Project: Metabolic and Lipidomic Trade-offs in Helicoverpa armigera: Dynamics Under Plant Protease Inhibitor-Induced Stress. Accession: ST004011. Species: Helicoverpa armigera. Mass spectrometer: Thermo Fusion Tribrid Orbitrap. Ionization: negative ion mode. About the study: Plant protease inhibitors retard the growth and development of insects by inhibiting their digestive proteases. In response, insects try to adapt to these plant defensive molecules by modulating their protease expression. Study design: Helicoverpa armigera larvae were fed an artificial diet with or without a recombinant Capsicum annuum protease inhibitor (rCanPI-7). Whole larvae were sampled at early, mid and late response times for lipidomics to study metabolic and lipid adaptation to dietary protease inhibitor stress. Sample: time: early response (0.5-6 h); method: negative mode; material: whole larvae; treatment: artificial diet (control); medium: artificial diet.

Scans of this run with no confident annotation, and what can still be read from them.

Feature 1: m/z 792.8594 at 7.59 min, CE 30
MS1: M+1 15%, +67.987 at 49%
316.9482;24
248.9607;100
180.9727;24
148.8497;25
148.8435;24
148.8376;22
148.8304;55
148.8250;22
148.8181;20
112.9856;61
Probably not a sample metabolite as such: salt cluster ion, C12O12F18Na5-.

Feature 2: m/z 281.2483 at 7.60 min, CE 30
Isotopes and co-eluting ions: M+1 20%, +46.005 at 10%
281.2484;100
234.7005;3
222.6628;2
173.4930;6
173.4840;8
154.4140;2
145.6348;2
Ion formula probably C18H33O2-. A better scan would help confirm this.

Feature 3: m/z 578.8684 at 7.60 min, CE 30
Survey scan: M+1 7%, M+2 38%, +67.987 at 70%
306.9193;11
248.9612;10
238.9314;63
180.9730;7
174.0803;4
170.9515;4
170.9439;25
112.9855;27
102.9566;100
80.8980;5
Reads as inorganic or metal-containing ion.

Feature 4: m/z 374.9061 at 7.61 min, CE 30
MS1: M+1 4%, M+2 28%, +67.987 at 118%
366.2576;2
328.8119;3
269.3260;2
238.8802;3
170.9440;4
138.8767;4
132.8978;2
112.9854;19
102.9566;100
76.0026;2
Probably not a sample metabolite as such: salt cluster ion, C5H5O10ClNa5-.

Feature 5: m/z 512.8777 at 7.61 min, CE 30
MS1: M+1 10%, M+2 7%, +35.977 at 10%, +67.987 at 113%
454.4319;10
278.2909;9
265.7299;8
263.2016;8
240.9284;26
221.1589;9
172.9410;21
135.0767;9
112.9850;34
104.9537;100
Reads as inorganic or metal-containing ion.

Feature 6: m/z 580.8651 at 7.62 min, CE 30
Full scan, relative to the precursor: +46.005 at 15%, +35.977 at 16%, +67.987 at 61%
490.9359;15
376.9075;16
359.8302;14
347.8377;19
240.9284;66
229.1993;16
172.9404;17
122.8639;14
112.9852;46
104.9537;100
Reads as inorganic or metal-containing ion.

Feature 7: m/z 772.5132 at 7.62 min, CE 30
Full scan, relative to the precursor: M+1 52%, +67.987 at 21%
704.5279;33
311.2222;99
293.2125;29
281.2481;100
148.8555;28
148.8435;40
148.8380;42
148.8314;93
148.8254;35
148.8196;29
Likely the lipid PE 36:3;O2 (C41H76NO10P, [M-H]-). Some main peaks are unassigned, so the spectrum may be mixed.

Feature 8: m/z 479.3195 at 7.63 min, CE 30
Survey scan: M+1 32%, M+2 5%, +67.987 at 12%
479.3198;100 "C28H47O4S- (precursor)"
173.4897;2
96.9599;13 "HO4S-"
Tentatively CC(C)C(C)CCC(C)C1CCC2C3CC=C4CC(OS(=O)(=O)O)CCC4(C)C3CCC12C or a related isomer (C28H48O4S, [M-H]-). A better scan would help confirm this.
Possible structures for C28H48O4S [M-H]- (probability): CC(C)C(C)CCC(C)C1CCC2C3CC=C4CC(OS(=O)(=O)O)CCC4(C)C3CCC12C: 0.22; CC1CCC2(C)C(=CCC3C2CCC2(C)C(C(C)CCC(OS(=O)(=O)O)C(C)C)CCC32)C1: 0.06; CC(C)CCCC(C)C1CCC2C1(C)CCC1C3(C)CCC(OS(=O)(=O)O)CC3=CCC12C: 0.04; something else: 0.68

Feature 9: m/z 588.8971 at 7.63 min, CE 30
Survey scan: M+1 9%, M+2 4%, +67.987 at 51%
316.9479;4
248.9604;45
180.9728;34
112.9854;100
Reads as inorganic or metal-containing ion.

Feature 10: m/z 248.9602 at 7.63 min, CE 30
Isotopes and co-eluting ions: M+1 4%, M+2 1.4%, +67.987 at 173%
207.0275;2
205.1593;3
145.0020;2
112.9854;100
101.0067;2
Reads as inorganic or metal-containing ion.

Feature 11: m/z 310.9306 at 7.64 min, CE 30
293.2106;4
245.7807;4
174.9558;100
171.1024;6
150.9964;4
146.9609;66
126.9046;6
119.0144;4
Reads as inorganic or metal-containing ion. The spectrum may be mixed.

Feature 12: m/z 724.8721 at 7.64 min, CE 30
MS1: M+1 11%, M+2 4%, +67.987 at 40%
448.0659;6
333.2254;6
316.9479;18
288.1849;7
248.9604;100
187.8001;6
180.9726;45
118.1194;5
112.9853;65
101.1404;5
Probably not a sample metabolite as such: salt cluster ion, C11H7O18F6Na8-.

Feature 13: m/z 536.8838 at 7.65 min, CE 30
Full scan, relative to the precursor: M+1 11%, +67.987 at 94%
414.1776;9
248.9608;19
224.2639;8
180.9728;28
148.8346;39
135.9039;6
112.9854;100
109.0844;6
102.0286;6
Reads as inorganic or metal-containing ion.

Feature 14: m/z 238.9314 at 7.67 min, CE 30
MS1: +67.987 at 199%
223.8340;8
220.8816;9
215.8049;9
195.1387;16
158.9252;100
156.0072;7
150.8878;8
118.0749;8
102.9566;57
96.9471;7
Reads as inorganic or metal-containing ion. A better scan would help confirm this.

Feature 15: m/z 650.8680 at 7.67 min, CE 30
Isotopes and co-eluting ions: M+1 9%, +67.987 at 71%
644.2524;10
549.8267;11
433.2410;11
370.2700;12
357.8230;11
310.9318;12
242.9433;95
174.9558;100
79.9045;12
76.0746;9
Reads as inorganic or metal-containing ion. A better scan would help confirm this.
